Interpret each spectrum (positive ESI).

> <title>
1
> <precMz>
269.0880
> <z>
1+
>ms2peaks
- 53.9727 = 2
- 56.0043 = 2
- 67.0354 = 2
- 74.9555 = 2
- 109.8574 = 2
- 136.0622 = 3
- 137.0464 = 100 C5H5N4O+
- 139.8209 = 2
- 185.0853 = 2
- 218.9484 = 3
Interpretation: The ion is C10H13N4O5+. A better scan would help confirm this. Confidence 0.98. It comes off at 276 s. Energy setting: 35.
Possible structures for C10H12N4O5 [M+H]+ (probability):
  Inosine, O=c1nc[nH]c2c1ncn2C1OC(CO)C(O)C1O (14%)
  Allopurinol riboside, OCC1OC(n2ncc3c(O)ncnc32)C(O)C1O (7%)
  other (79%)

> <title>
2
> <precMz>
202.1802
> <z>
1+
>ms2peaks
- 62.0603 = 40 C2H8NO+
- 79.0438 = 13
- 84.0811 = 30 C5H10N+
- 102.0919 = 99 C5H12NO+
- 202.1812 = 100 precursor
Interpretation: [M+H]+ of C11H23NO2; best candidate, uncertain: 4-Hydroxy-1-(2-hydroxyethyl)-2,2,6,6-tetramethylpiperidine, CC1(C)CC(O)CC(C)(C)N1CCO. Confidence 0.68. It comes off at 276 s. Energy setting: 35.
Possible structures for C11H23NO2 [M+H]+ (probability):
  4-Hydroxy-1-(2-hydroxyethyl)-2,2,6,6-tetramethylpiperidine, CC1(C)CC(O)CC(C)(C)N1CCO (68%)
  other (32%)

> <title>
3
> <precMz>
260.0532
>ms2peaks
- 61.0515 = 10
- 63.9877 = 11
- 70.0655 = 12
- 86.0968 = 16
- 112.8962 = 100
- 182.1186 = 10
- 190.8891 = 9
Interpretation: Best ion formula, uncertain: C6H15NO8P+. A better scan would help confirm this. Much of the strong signal is not assigned to this ion. It comes off at 277 s. Energy setting: 35.

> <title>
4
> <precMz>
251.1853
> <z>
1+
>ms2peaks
- 57.0338 = 10 C3H5O+
- 58.0370 = 6
- 59.0495 = 100 C3H7O+
- 80.9782 = 5
- 213.1423 = 5
Interpretation: [M+H]+ of C12H26O5; best candidate, uncertain: Tetrapropylene glycol, CC(O)COC(C)COC(C)COC(C)CO. Likely class: Organooxygen compounds. Confidence 0.56. It comes off at 277 s. Energy setting: 35.
Possible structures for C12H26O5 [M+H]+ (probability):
  Tetrapropylene glycol, CC(O)COC(C)COC(C)COC(C)CO (56%)
  CC(O)COC(C)COCC(C)OCC(C)O (10%)
  CCC(O)OC(C)COCC(C)OC(O)CC (7%)
  other (27%)

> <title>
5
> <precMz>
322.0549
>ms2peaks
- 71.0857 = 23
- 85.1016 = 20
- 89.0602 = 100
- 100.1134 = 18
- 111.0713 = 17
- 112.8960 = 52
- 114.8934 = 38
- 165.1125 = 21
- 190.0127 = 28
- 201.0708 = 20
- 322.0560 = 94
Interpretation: The ion is C10H13KN5O5+. This ion alone may not settle the call. It comes off at 278 s. Energy setting: 35.

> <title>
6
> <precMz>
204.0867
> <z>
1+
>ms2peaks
- 51.0687 = 12
- 81.0250 = 11
- 83.8978 = 12
- 84.0446 = 30 C4H6NO+
- 96.0447 = 39 C5H6NO+
- 126.0555 = 27 C6H8NO2+
- 138.0556 = 100 C7H8NO2+
- 144.0661 = 27 C6H10NO3+
- 174.0445 = 12
- 183.2341 = 11
Interpretation: Likely N-acetylglucosamine, CC(=O)NC1C(O)OC(CO)C(O)C1O or a close isomer (C8H15NO6, [M+H-H2O]+). Likely class: Organooxygen compounds. Confidence 0.71. It comes off at 278 s. Energy setting: 35.
Possible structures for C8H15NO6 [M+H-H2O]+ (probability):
  N-acetylglucosamine, CC(=O)NC1C(O)OC(CO)C(O)C1O (44%)
  N-Acetyl-D-Mannosamine, CC(=O)NC(C=O)C(O)C(O)C(O)CO (5%)
  other (51%)

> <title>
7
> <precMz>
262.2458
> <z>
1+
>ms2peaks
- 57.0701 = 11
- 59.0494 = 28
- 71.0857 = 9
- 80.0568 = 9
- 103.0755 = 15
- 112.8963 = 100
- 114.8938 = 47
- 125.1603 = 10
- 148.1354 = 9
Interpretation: The ion is C15H33O3+. What was isolated is the M+1 isotope of that ion. It comes off at 278 s. Energy setting: 35.

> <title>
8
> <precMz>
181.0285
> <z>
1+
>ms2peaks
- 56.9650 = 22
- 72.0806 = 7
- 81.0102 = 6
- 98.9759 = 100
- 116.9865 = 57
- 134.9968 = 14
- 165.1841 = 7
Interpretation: Reads as inorganic or metal-containing ion. Confidence 0.80. It comes off at 278 s. Energy setting: 35.

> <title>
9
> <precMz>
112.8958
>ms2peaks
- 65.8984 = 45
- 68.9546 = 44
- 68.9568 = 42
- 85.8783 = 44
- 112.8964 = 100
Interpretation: Reads as inorganic or metal-containing ion. Confidence 0.65. It comes off at 279 s. Energy setting: 35.

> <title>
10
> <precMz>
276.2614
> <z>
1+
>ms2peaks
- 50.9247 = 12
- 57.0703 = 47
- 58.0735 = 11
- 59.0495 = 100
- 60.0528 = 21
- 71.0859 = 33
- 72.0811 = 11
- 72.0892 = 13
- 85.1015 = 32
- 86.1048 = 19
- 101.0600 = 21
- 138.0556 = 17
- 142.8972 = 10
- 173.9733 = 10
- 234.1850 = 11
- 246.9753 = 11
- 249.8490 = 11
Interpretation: Likely formula C16H34O3 ([M+H]+, ion C16H35O3+). What was isolated is the M+1 isotope of that ion. Confidence 0.91. It comes off at 279 s. Energy setting: 35.

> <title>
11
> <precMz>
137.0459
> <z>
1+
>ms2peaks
- 55.0293 = 8 C2H3N2+
- 81.0702 = 12
- 89.9622 = 9
- 94.0403 = 15 C4H4N3+
- 110.0352 = 25 C4H4N3O+
- 119.0357 = 19 C5H3N4+
- 120.9120 = 9
- 137.0464 = 100 precursor
Interpretation: [M+H]+ of C5H4N4O; best candidate, uncertain: Hypoxanthine, Oc1ncnc2nc[nH]c12. Likely class: Imidazopyrimidines. Confidence 0.65. The spectrum may be mixed. It comes off at 279 s. Energy setting: 35.
Possible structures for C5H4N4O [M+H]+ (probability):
  Hypoxanthine, Oc1ncnc2nc[nH]c12 (65%)
  Allopurinol, Oc1ncnc2n[nH]cc12 (7%)
  other (28%)

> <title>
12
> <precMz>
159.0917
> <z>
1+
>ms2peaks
- 66.0902 = 9
- 72.0447 = 11
- 114.8393 = 9
- 115.0546 = 38 C9H7+
- 117.0577 = 40 C8H7N+•
- 130.0656 = 39 C9H8N+
- 132.0812 = 100 C9H10N+
- 142.0655 = 15 C10H8N+
- 159.0924 = 89 precursor
Interpretation: Likely formula C10H10N2 ([M+H]+, ion C10H11N2+). Confidence 0.79. It comes off at 279 s. Energy setting: 35.
Possible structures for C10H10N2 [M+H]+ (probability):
  1,2,3,4-tetrahydropyrrolo[2,3-b]indole, c1ccc2c3c([nH]c2c1)NCC3 (15%)
  other (85%)

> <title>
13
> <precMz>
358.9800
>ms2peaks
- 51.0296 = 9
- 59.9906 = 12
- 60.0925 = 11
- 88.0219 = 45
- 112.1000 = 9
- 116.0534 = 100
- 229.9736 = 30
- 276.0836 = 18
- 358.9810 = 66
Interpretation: Reads as aluminium adduct ion (AlC15H8O7S+). Confidence 0.62. It comes off at 280 s. Energy setting: 35.

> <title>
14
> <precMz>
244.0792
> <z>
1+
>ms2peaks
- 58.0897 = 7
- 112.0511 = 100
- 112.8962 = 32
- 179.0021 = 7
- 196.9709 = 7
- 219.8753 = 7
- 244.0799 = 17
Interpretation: The ion is C8H15NNaO6+. This ion alone may not settle the call. It comes off at 280 s. Energy setting: 35.

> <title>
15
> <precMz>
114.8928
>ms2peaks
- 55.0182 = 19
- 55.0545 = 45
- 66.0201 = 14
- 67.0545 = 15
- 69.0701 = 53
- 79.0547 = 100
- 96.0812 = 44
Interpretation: Unassigned. The spectrum may be mixed. It comes off at 280 s. Energy setting: 35.

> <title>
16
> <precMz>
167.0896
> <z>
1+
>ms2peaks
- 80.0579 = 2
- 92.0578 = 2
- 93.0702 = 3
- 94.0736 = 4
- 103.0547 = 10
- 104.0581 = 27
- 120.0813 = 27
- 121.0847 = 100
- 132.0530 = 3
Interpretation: The ion is C9H12NO2+. What was isolated is the M+1 isotope of that ion. It comes off at 281 s. Energy setting: 35.

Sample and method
Source: Vibrio cholerae
MS platform: Thermo Fusion Orbitrap
Strain: N16961 background
Material: bacterial cells
Method: hilic pos
Sample: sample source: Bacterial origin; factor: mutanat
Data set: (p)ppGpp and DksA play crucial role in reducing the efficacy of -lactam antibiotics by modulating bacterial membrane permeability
